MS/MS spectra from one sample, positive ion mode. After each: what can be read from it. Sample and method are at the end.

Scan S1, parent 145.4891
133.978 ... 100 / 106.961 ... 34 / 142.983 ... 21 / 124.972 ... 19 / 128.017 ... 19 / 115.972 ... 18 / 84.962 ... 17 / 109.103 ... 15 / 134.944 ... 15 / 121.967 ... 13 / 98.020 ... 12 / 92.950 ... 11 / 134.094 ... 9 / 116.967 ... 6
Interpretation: Likely inorganic or metal-containing ion. This scan alone may not settle the call. Retention time: 2.4 min.

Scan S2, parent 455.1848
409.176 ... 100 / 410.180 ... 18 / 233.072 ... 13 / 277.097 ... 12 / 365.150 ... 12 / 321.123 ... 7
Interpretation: Likely metal adduct ion. Retention time: 2.4 min.

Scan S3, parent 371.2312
371.229 ... 100 [C16H35O9+ (precursor)] / 133.087 ... 57 [C6H13O3+ from *CCOCCOCCO] / 177.113 ... 44 [C8H17O4+ from *CCOCCOCCOCCO] / 89.059 ... 21 [C4H9O2+ from *CCOCCO] / 239.152 ... 11 / 221.136 ... 10 [C10H21O5+ from *CCOCCOCCOCCOCCO] / 283.174 ... 7 [C12H27O7+ from *OCCOCCOCCOCCOCCOCCO] / 327.199 ... 6 [C14H31O8+] / 134.088 ... 5 / 178.120 ... 4 / 369.376 ... 4 / 195.122 ... 4 [C8H19O5+ from *OCCOCCOCCOCCO] / 107.071 ... 3 [C4H11O3+ from *OCCOCCO] / 120.079 ... 3 / 263.882 ... 3 / 298.860 ... 3 / 129.107 ... 3 / 87.044 ... 3 [C4H7O2+]
Interpretation: [M+H]+ of C16H34O9, probably Octaethylene glycol, OCCOCCOCCOCCOCCOCCOCCOCCO. Likely class: Organooxygen compounds. Retention time: 2.5 min.
Possible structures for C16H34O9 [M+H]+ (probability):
  Octaethylene glycol, OCCOCCOCCOCCOCCOCCOCCOCCO: 82%
  not listed: 18%

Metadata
Organism or sample type: Homo sapiens
Instrument: maXis
Sample metadata: method: C18 reverse phase, ESI positive, maXis; clinical group: healthy; material: facial skin swab; extract: ethanol-water 1:1
Dataset: Shiseido skin samples
Tags: skin, beauty products
Repository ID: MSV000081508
